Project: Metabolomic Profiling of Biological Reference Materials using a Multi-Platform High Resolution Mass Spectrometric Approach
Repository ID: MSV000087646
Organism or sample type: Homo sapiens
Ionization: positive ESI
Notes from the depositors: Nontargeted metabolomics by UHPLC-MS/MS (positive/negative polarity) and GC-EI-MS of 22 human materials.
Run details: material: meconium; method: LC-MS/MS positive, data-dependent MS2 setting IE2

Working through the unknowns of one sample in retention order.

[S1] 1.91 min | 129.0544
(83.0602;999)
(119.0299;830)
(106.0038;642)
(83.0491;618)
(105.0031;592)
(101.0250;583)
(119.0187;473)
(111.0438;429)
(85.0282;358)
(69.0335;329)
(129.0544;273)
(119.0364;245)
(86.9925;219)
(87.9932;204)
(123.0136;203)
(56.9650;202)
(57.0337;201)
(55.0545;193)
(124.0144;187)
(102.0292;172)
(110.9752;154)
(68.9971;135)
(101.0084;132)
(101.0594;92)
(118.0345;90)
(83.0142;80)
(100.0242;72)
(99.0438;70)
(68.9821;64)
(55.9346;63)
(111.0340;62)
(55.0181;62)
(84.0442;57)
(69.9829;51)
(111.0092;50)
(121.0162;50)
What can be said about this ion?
Composition C6H9O3+; not identified further. May be an in-source fragment. Some main peaks are unassigned, so the spectrum may be mixed.

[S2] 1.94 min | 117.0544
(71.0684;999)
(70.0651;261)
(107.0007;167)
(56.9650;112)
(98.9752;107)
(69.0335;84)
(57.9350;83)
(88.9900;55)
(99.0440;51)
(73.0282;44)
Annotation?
By mass alone: 99.0440 C5H7O2+, 69.0335 C4H5O+.

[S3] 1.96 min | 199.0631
(199.0631;999) C6H15O5S+ (precursor)
(99.0439;685) C5H7O2+
(181.0525;357) C6H13O4S+ (H2O lost)
(81.0334;325) C5H5O+
(71.0491;272) C4H7O+
(117.0544;263) C5H9O3+ (CH6O2S lost)
(69.0335;221) C4H5O+
(57.0337;132) C3H5O+
(135.0650;96) C5H11O4+ (CH4OS lost)
(163.0421;90) C6H11O3S+ (2 H2O lost)
(65.0057;62) CH5OS+
(71.0127;52) C3H3O2+
(55.0181;48) C3H3O+
(73.0283;38) C3H5O2+
(100.0516;35)
(82.0413;34)
(74.0963;28)
Which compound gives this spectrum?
Best ion formula, uncertain: C6H15O5S+. (p = 0.67).
Possible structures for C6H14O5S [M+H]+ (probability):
  5-methylsulfanyloxypentane-1,2,3,4-tetrol, CSOCC(O)C(O)C(O)CO (19%)
  CS(=O)CC(O)C(O)C(O)CO (in silico) (11%)
  other (70%)

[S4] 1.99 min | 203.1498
(203.1499;999) C8H19N4O2+ (precursor)
(70.0651;264) C4H8N+
(116.0704;257) C5H10NO2+ (C3H9N3 lost)
(172.1077;154) C7H14N3O2+ (CH5N lost)
(102.0548;146) C4H8NO2+
(88.0868;140) C3H10N3+
(60.0445;108) C2H6NO+
(133.0970;103) C5H13N2O2+ (C3H6N2 lost)
(158.1285;100) C7H16N3O+ (CH3NO lost)
(161.0291;98)
(143.0189;90)
(168.0652;90)
(184.0452;82)
(126.0547;77)
(185.0559;71)
(138.0547;62)
(185.0291;61)
(115.0864;56) C5H11N2O+ (C3H8N2O lost)
(97.0282;55) C5H5O2+
(71.0603;49) C3H7N2+
(173.0288;43)
(85.0282;35) C4H5O2+
(145.0343;35)
(132.0654;33)
(142.0244;32)
(155.0188;32)
(73.0284;31) C3H5O2+
(143.0445;25)
(158.0924;23) C6H12N3O2+ (C2H7N lost)
(150.0547;23)
(119.0188;22)
(167.0191;21)
(86.9898;21)
(127.0385;19)
(185.0092;17)
(61.0285;17) C2H5O2+
Which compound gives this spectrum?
Tentatively Symmetric dimethylarginine, CN=C(NC)NCCCC(N)C(=O)O (C8H18N4O2, [M+H]+). Class: Carboxylic acids and derivatives. (p = 0.58).
Possible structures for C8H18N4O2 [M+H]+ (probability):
  Symmetric dimethylarginine, CN=C(NC)NCCCC(N)C(=O)O (58%)
  N,N-dimethylarginine, [H]N=C(NCCCC(N)C(=O)O)N(C)C (7%)
  other (35%)

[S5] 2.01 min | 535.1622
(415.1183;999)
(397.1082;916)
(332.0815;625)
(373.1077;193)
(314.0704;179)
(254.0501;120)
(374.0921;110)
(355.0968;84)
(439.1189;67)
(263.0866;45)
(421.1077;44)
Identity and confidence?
Composition C20H32NaO15+; not identified further. Another ion of the same compound would help confirm this.

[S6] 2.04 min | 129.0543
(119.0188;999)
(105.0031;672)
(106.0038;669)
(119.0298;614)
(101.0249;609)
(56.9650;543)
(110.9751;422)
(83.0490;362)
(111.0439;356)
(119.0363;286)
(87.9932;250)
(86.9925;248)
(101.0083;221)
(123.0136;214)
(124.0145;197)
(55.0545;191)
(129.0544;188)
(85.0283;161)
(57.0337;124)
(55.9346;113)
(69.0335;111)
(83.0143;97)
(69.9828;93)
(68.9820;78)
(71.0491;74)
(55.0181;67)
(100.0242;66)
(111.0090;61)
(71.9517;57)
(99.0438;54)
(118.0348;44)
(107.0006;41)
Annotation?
Best ion formula, uncertain: C6H9O3+. Some main peaks are unassigned, so the spectrum may be mixed.

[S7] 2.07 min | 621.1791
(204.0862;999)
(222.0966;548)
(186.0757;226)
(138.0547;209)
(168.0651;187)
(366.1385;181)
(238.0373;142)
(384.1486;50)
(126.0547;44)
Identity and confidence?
By mass alone: 168.0651 C8H10NO3+, 138.0547 C7H8NO2+.

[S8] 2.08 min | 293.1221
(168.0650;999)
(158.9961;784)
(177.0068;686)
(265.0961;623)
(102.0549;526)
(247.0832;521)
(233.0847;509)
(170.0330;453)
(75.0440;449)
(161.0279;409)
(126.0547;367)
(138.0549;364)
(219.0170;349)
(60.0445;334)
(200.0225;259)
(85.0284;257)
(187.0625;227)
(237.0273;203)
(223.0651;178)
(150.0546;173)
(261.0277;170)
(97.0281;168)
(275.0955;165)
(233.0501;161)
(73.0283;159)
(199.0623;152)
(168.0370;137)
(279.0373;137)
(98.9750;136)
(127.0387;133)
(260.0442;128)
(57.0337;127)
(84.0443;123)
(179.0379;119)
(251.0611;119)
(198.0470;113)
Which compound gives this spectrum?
Composition C12H21O8+; not identified further. This scan alone may not settle the call. Some main peaks are unassigned, so the spectrum may be mixed.
